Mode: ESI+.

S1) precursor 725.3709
89.0578 = 5%
117.0921 = 3%
133.0820 = 3%
171.1131 = 4%
177.1096 = 3%
185.1338 = 3%
203.1774 = 3%
227.2013 = 10% = C14H27O2+
283.2428 = 5% = C21H31+
425.2593 = 3%
483.3033 = 4%
485.2913 = 8%
543.3390 = 3% = C25H51O12+
545.3099 = 8% = C29H46NaO8+
605.3302 = 8%
606.3379 = 6%
663.3708 = 9% = C34H56NaO11+ (loss of CH2O3)
664.3716 = 4%
665.3548 = 23% = C35H53O12+ (loss of H5NaO2)
666.3542 = 8% = C33H55NaO12+•
723.3945 = 33%
725.3738 = 100% = precursor
Result: Tentative composition C35H58NaO14+. This scan alone may not settle the call. Retention 6.6 min.

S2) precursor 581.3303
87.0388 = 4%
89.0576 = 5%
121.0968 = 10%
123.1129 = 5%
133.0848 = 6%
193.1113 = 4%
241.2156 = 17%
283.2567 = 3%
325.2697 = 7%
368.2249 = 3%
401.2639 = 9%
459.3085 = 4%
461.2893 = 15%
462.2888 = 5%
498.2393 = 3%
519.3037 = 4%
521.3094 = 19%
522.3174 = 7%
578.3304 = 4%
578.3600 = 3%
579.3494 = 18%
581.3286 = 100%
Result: Tentative composition C31H49O10+. This scan alone may not settle the call. Retention 6.6 min.

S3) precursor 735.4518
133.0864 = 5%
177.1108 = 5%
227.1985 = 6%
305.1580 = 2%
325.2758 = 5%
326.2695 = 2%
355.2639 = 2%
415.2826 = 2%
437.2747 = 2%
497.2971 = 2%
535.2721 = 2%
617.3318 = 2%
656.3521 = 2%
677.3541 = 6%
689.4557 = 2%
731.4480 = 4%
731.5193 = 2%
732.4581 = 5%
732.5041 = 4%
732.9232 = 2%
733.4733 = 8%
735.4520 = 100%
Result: Tentative composition C35H68NaO14+. This ion alone may not settle the call. Retention 6.6 min.

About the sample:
Species: Homo sapiens
MS platform: maXis
Study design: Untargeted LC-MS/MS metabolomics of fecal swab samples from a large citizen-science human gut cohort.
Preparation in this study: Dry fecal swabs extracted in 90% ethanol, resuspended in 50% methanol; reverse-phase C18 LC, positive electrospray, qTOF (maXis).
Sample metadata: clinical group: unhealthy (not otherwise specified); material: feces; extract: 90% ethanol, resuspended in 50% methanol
Study: AmericanGut3K dataset
MassIVE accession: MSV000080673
